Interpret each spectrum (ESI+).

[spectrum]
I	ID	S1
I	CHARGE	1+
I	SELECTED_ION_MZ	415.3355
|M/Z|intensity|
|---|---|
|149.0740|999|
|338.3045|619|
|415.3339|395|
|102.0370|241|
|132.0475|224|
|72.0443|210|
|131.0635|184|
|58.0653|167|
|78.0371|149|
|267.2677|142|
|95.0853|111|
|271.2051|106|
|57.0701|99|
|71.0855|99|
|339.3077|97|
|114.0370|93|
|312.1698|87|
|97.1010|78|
Ion formula probably C23H47N2O2S+. RT = 8.8 min.
Ranked candidates for C23H46N2O2S [M+H]+: CCCCCCCCCCCCCCCCCC(=O)NCCC(=O)NCCS (in silico) (13%); none of these (87%)
Annotated peaks: 57.0701: C4H9+; 58.0653: C3H8N+; 71.0855: C5H11+; 72.0443: C3H6NO+; 78.0371: C2H8NS+; 95.0853: C7H11+; 97.1010: C7H13+; 102.0370: C4H8NS+; 114.0370: C5H8NS+; 131.0635: C5H11N2S+; 132.0475: C5H10NOS+; 149.0740: C5H13N2OS+; 267.2677: C18H35O+; 338.3045: C21H40NO2+; 415.3339: C23H47N2O2S+ precursor

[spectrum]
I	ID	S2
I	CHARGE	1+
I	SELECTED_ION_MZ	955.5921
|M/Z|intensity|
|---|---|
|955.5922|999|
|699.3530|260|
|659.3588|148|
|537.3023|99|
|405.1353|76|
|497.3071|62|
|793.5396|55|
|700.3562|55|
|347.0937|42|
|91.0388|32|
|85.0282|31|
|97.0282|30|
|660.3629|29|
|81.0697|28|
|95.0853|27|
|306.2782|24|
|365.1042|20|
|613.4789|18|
Precursor loses C6H10O5 to 793.5396. Small ions: 97.0282 C5H5O2+, 95.0853 C7H11+, 91.0388 C3H7O3+, 85.0282 C4H5O2+, 81.0697 C6H9+. No confident formula. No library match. RT = 8.8 min

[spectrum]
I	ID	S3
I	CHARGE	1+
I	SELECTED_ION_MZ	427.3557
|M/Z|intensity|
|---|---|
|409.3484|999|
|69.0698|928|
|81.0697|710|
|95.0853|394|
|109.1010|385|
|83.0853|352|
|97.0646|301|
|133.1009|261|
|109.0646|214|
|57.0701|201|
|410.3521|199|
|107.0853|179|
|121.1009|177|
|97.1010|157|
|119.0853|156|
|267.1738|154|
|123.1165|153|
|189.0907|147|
Ion C29H47O2+, likely [M+H]+ of C29H46O2; structure open. Class: Steroids and steroid derivatives. RT = 8.7 min.
Annotated peaks: 57.0701: C4H9+; 69.0698: C5H9+; 81.0697: C6H9+; 83.0853: C6H11+; 95.0853: C7H11+; 97.0646: C6H9O+; 97.1010: C7H13+; 107.0853: C8H11+; 109.0646: C7H9O+; 109.1010: C8H13+; 119.0853: C9H11+; 123.1165: C9H15+; 189.0907: C12H13O2+

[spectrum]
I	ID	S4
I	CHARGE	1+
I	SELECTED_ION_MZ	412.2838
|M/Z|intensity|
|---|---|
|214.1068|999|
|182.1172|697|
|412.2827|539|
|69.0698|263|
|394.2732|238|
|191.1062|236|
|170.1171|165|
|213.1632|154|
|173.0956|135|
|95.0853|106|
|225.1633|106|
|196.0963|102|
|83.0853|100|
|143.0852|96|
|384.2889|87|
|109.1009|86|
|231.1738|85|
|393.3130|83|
Ion C26H38NO3+, likely [M+H]+ of C26H37NO3; structure open. RT = 8.7 min.
Annotated peaks: 69.0698: C5H9+; 83.0853: C6H11+; 95.0853: C7H11+; 109.1009: C8H13+; 143.0852: C11H11+; 170.1171: C9H16NO2+; 173.0956: C12H13O+; 182.1172: C10H16NO2+; 191.1062: C12H15O2+; 196.0963: C10H14NO3+; 213.1632: C16H21+; 225.1633: C17H21+; 231.1738: C16H23O+; 384.2889: C25H38NO2+; 394.2732: C26H36NO2+; 412.2827: C26H38NO3+ precursor

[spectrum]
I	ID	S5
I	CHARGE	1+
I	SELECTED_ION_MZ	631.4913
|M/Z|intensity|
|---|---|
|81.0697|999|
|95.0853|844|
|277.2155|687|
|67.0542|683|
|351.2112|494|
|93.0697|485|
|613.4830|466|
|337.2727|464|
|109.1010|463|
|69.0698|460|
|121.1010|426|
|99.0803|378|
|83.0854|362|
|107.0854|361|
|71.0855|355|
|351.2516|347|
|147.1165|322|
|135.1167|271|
Ion formula probably C39H67O6+. RT = 8.7 min.
Annotated peaks: 67.0542: C5H7+; 69.0698: C5H9+; 71.0855: C5H11+; 81.0697: C6H9+; 83.0854: C6H11+; 93.0697: C7H9+; 95.0853: C7H11+; 99.0803: C6H11O+; 107.0854: C8H11+; 109.1010: C8H13+; 135.1167: C10H15+; 277.2155: C18H29O2+; 337.2727: C21H37O3+; 351.2516: C21H35O4+; 613.4830: C39H65O5+

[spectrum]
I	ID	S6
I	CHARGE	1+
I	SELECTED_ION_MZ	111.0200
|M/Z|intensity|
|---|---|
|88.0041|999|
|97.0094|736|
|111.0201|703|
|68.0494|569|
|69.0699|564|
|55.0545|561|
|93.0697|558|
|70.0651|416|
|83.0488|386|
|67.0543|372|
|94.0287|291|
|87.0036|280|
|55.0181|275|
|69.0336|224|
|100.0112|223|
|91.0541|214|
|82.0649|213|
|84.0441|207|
Small ions: 55.0181 C3H3O+. No confident formula. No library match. RT = 8.6 min

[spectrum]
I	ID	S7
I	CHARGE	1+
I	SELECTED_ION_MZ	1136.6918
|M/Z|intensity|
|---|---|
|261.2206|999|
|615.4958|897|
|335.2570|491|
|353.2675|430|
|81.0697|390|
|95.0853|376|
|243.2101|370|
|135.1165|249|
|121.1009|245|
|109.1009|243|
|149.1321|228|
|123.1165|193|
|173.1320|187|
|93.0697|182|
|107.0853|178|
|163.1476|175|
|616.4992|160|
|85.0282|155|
Ion formula probably C59H94N9O13+. Another ion of the same compound would help confirm this. RT = 8.6 min.
Annotated peaks: 81.0697: C6H9+; 85.0282: C4H5O2+; 93.0697: C7H9+; 95.0853: C7H11+; 107.0853: C8H11+; 109.1009: C8H13+; 123.1165: C9H15+; 135.1165: C10H15+; 149.1321: C11H17+; 163.1476: C12H19+; 173.1320: C13H17+; 243.2101: C18H27+; 261.2206: C18H29O+; 335.2570: C21H35O3+; 353.2675: C21H37O4+

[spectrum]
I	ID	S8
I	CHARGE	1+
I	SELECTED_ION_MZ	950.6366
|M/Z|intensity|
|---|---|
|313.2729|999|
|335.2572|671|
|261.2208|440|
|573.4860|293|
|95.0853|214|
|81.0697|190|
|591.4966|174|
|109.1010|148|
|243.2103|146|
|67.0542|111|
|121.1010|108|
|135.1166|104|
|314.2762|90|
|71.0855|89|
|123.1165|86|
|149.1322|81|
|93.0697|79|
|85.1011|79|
Small ions: 149.1322 C11H17+, 135.1166 C10H15+, 123.1165 C9H15+, 109.1010 C8H13+, 95.0853 C7H11+, 93.0697 C7H9+, 85.1011 C6H13+, 81.0697 C6H9+, 71.0855 C5H11+, 67.0542 C5H7+. No confident formula. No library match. RT = 8.8 min

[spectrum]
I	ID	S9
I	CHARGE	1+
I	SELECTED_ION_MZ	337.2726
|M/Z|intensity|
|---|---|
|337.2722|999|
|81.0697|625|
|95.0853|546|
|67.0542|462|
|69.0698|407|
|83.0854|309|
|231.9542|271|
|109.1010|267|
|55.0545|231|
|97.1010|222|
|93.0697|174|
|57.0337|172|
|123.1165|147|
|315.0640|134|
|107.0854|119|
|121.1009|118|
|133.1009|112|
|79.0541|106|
A weak lead: MG 18:2, C21H38O4, [M+H-H2O]+. RT = 8.6 min.
Annotated peaks: 55.0545: C4H7+; 57.0337: C3H5O+; 67.0542: C5H7+; 69.0698: C5H9+; 79.0541: C6H7+; 81.0697: C6H9+; 83.0854: C6H11+; 93.0697: C7H9+; 95.0853: C7H11+; 97.1010: C7H13+; 107.0854: C8H11+; 109.1010: C8H13+; 123.1165: C9H15+; 337.2722: C21H37O3+ precursor

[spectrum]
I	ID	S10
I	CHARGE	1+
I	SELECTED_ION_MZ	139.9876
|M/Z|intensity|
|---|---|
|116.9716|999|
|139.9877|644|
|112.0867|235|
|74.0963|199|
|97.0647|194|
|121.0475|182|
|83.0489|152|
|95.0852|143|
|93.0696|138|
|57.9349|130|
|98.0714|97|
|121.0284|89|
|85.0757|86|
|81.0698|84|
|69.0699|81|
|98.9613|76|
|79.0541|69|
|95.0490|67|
No confident formula. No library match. RT = 8.6 min

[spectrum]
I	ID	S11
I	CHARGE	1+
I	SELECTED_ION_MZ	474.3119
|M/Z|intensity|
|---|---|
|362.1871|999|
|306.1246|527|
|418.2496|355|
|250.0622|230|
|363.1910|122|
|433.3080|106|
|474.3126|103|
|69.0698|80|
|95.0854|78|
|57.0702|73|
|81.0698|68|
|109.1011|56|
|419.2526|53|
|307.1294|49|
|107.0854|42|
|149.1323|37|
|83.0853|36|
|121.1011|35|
Ion formula probably C28H45NO3P+. Class: Benzene and substituted derivatives. RT = 8.6 min.
Ranked candidates for C28H44NO3P [M+H]+: CC(C)(C)c1ccc(OP(N)(=O)Oc2ccc(C(C)(C)C)cc2C(C)(C)C)c(C(C)(C)C)c1 (in silico) (18%); none of these (82%)
Annotated peaks: 57.0702: C4H9+; 69.0698: C5H9+; 81.0698: C6H9+; 95.0854: C7H11+; 107.0854: C8H11+; 109.1011: C8H13+; 250.0622: C12H13NO3P+; 306.1246: C16H21NO3P+; 362.1871: C20H29NO3P+; 418.2496: C24H37NO3P+; 474.3126: C28H45NO3P+ precursor

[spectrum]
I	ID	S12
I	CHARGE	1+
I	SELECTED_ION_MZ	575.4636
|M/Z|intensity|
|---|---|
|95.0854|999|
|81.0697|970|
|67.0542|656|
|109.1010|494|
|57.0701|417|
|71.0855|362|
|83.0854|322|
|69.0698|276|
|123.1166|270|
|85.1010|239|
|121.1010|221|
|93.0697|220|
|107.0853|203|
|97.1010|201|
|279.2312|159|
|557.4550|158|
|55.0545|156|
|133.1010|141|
Ion formula probably C36H63O5+. RT = 8.7 min.
Annotated peaks: 55.0545: C4H7+; 57.0701: C4H9+; 67.0542: C5H7+; 69.0698: C5H9+; 71.0855: C5H11+; 81.0697: C6H9+; 83.0854: C6H11+; 85.1010: C6H13+; 93.0697: C7H9+; 95.0854: C7H11+; 97.1010: C7H13+; 107.0853: C8H11+; 109.1010: C8H13+; 123.1166: C9H15+; 279.2312: C18H31O2+; 557.4550: C36H61O4+

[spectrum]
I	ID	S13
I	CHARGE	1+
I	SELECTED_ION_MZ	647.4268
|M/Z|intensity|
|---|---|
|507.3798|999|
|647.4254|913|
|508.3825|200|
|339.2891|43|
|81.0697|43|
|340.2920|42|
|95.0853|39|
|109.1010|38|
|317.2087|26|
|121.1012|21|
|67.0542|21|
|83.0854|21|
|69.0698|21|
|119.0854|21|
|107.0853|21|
Ion formula probably C39H60NaO6+. Another ion of the same compound would help confirm this. RT = 8.8 min.
Annotated peaks: 81.0697: C6H9+; 339.2891: C21H39O3+; 507.3798: C32H52NaO3+; 647.4254: C39H60NaO6+ precursor

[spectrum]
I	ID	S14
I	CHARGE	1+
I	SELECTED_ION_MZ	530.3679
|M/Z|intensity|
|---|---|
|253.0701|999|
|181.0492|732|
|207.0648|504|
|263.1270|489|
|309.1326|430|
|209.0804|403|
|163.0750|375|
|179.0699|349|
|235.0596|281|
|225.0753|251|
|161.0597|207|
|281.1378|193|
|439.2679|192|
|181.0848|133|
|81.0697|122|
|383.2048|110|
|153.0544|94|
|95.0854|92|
Ion C28H52NO8+, likely [M+NH4]+ of C28H48O8; structure open. RT = 8.7 min.
Annotated peaks: 81.0697: C6H9+; 95.0854: C7H11+; 153.0544: C8H9O3+; 161.0597: C10H9O2+; 163.0750: C10H11O2+; 179.0699: C10H11O3+; 181.0492: C9H9O4+; 181.0848: C10H13O3+; 207.0648: C11H11O4+; 209.0804: C11H13O4+; 225.0753: C11H13O5+; 235.0596: C12H11O5+; 253.0701: C12H13O6+; 263.1270: C15H19O4+; 281.1378: C15H21O5+

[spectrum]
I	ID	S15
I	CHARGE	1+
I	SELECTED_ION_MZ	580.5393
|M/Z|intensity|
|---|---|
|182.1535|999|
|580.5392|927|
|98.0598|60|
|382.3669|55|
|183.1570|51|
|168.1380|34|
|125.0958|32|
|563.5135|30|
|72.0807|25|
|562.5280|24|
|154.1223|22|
Ranked ion formulas (unconfirmed): C35H70N3O3+ 0.88. The first would be C35H69N3O3 as [M+H]+. Under C35H70N3O3+: fragment formulas: 382.3669 C24H48NO2+, 182.1535 C11H20NO+, 98.0598 C5H8NO+. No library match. RT = 8.6 min

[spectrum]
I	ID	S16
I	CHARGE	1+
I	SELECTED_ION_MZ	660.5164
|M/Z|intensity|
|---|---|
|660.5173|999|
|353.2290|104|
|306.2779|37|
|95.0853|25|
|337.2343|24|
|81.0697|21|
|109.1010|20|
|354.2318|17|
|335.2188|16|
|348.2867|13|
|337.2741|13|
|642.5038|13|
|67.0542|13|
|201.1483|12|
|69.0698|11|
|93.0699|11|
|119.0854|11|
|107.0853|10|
Ion formula probably C38H71NNaO6+. Another ion of the same compound would help confirm this. RT = 8.7 min.
Annotated peaks: 67.0542: C5H7+; 69.0698: C5H9+; 81.0697: C6H9+; 93.0699: C7H9+; 95.0853: C7H11+; 107.0853: C8H11+; 109.1010: C8H13+; 119.0854: C9H11+; 201.1483: C11H21O3+; 306.2779: C20H36NO+; 335.2188: C18H32NaO4+; 337.2343: C18H34NaO4+; 337.2741: C21H37O3+; 348.2867: C20H39NNaO2+; 353.2290: C18H34NaO5+; 642.5038: C38H69NNaO5+; 660.5173: C38H71NNaO6+ precursor

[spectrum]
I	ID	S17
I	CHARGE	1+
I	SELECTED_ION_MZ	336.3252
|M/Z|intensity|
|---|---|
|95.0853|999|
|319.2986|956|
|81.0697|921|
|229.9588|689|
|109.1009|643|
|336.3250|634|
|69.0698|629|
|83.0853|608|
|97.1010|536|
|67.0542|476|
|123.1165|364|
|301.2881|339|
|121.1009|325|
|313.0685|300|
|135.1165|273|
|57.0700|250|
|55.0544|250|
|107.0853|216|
A weak lead: FA 22:2 amide, C22H41NO, [M+H]+. RT = 8.8 min.
Annotated peaks: 55.0544: C4H7+; 57.0700: C4H9+; 67.0542: C5H7+; 69.0698: C5H9+; 81.0697: C6H9+; 83.0853: C6H11+; 95.0853: C7H11+; 97.1010: C7H13+; 107.0853: C8H11+; 109.1009: C8H13+; 123.1165: C9H15+; 135.1165: C10H15+; 301.2881: C22H37+; 319.2986: C22H39O+; 336.3250: C22H42NO+ precursor

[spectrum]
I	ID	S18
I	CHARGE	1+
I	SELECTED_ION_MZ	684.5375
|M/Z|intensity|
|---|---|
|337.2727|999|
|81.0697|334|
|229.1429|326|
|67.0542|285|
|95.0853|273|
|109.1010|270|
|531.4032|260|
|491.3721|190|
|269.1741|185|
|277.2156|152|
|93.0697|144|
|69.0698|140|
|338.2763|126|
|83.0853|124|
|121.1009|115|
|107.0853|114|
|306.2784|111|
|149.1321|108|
Ion formula probably C39H74NO8+. This scan alone may not settle the call. RT = 8.6 min.
Annotated peaks: 67.0542: C5H7+; 69.0698: C5H9+; 81.0697: C6H9+; 83.0853: C6H11+; 93.0697: C7H9+; 95.0853: C7H11+; 107.0853: C8H11+; 109.1010: C8H13+; 149.1321: C11H17+; 229.1429: C12H21O4+; 269.1741: C15H25O4+; 277.2156: C18H29O2+; 306.2784: C20H36NO+; 337.2727: C21H37O3+

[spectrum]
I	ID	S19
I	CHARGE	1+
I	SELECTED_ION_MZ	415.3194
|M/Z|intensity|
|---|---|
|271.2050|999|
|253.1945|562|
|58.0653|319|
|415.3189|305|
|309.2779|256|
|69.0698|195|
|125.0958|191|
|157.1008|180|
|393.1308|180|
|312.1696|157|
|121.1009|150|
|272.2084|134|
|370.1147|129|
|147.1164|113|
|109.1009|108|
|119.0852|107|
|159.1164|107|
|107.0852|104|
Tentatively diosgenin, CC1CCC2(OC1)OC1CC3C4CC=C5CC(O)CCC5(C)C4CCC3(C)C1C2C (C27H42O3, [M+H]+). RT = 8.6 min.
Ranked candidates for C27H42O3 [M+H]+: diosgenin, CC1CCC2(OC1)OC1CC3C4CC=C5CC(O)CCC5(C)C4CCC3(C)C1C2C (51%); CC1CCC2(OC1)OC1CC3C4CC(O)C5CC=CCC5(C)C4CCC3(C)C1C2C (5%); Pseudodiosgenin, CC1=C(CCC(C)CO)OC2CC3C4CC=C5CC(O)CCC5(C)C4CCC3(C)C12 (4%); none of these (40%)
Annotated peaks: 69.0698: C5H9+; 107.0852: C8H11+; 109.1009: C8H13+; 119.0852: C9H11+; 125.0958: C8H13O+; 157.1008: C12H13+; 159.1164: C12H15+; 253.1945: C19H25+; 271.2050: C19H27O+; 309.2779: C20H37O2+; 415.3189: C27H43O3+ precursor

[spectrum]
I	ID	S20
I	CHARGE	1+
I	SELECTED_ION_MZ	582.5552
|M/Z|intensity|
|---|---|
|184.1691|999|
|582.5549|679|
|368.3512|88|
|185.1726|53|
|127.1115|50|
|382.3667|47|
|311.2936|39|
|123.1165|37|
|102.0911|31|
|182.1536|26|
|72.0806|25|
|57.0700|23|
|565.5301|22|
Ion formula probably C35H72N3O3+. This scan alone may not settle the call. RT = 8.7 min.
Annotated peaks: 127.1115: C8H15O+; 184.1691: C11H22NO+; 368.3512: C23H46NO2+; 382.3667: C24H48NO2+; 582.5549: C35H72N3O3+ precursor

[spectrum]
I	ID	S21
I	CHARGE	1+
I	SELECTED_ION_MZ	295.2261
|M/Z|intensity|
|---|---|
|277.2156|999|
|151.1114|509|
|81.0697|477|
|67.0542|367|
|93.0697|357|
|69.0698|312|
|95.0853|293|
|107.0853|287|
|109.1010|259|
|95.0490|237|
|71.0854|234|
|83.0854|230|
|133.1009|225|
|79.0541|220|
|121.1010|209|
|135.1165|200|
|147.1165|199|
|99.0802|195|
A weak lead: FA 18:3;O, C18H30O3, [M+H]+. RT = 8.8 min.
Annotated peaks: 67.0542: C5H7+; 69.0698: C5H9+; 71.0854: C5H11+; 79.0541: C6H7+; 81.0697: C6H9+; 83.0854: C6H11+; 93.0697: C7H9+; 95.0490: C6H7O+; 95.0853: C7H11+; 99.0802: C6H11O+; 107.0853: C8H11+; 109.1010: C8H13+; 135.1165: C10H15+; 151.1114: C10H15O+; 277.2156: C18H29O2+

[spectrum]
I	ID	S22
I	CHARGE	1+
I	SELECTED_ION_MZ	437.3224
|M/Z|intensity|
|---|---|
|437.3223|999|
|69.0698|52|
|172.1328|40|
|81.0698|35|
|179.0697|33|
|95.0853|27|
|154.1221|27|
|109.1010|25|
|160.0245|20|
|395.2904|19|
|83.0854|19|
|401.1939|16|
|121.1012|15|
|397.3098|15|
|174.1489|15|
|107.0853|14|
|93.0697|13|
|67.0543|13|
Ion formula probably C24H46NaO5+. RT = 8.6 min.
Annotated peaks: 67.0543: C5H7+; 69.0698: C5H9+; 81.0698: C6H9+; 83.0854: C6H11+; 93.0697: C7H9+; 95.0853: C7H11+; 107.0853: C8H11+; 109.1010: C8H13+; 437.3223: C24H46NaO5+ precursor

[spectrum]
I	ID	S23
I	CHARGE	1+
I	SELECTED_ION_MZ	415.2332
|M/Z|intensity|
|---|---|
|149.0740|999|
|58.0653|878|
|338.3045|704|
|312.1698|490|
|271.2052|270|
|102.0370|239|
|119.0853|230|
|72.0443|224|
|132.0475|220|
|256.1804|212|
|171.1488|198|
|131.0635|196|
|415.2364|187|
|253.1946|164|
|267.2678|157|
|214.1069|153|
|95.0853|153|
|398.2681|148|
Ion formula probably C22H31N4O4+. RT = 8.8 min.
Annotated peaks: 58.0653: C3H8N+; 72.0443: C3H6NO+; 95.0853: C7H11+; 119.0853: C9H11+; 171.1488: C9H19N2O+; 214.1069: C10H16NO4+; 253.1946: C19H25+; 256.1804: C16H22N3+; 271.2052: C19H27O+; 312.1698: C18H22N3O2+; 415.2364: C22H31N4O4+ precursor

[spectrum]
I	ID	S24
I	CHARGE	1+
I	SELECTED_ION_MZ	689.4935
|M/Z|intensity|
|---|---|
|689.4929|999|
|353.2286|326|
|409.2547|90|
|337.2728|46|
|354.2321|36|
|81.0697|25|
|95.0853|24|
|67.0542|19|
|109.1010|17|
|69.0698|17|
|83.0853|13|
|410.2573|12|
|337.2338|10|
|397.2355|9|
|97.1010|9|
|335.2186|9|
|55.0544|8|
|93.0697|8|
Ion formula probably C39H70NaO8+. Another ion of the same compound would help confirm this. RT = 8.6 min.
Annotated peaks: 67.0542: C5H7+; 69.0698: C5H9+; 81.0697: C6H9+; 95.0853: C7H11+; 109.1010: C8H13+; 337.2728: C21H37O3+; 353.2286: C18H34NaO5+; 409.2547: C21H38NaO6+; 689.4929: C39H70NaO8+ precursor

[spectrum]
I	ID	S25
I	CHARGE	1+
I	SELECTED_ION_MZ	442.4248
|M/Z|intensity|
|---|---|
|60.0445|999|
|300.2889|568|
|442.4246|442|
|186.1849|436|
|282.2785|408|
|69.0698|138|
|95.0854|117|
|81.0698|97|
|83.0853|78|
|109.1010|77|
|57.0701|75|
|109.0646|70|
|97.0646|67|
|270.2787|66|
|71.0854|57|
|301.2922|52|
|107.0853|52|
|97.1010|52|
A weak lead: Cer 27:0;O2, C27H55NO3, [M+H]+. RT = 8.7 min.
Annotated peaks: 57.0701: C4H9+; 60.0445: C2H6NO+; 69.0698: C5H9+; 71.0854: C5H11+; 81.0698: C6H9+; 83.0853: C6H11+; 95.0854: C7H11+; 97.0646: C6H9O+; 97.1010: C7H13+; 107.0853: C8H11+; 109.0646: C7H9O+; 109.1010: C8H13+; 186.1849: C11H24NO+; 270.2787: C17H36NO+; 282.2785: C18H36NO+; 300.2889: C18H38NO2+; 442.4246: C27H56NO3+ precursor

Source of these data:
Sample origin: Alternaria
Instrument: Q Exactive
Sample metadata: extract: ethyl acetate; material: fungal culture extract; time: 3 weeks; method: C18 reverse phase, positive ESI, Q Exactive
Project: Chemical and Genetic Fungal Diversity
Keywords: LCMS, ALTERNARIA
Accession: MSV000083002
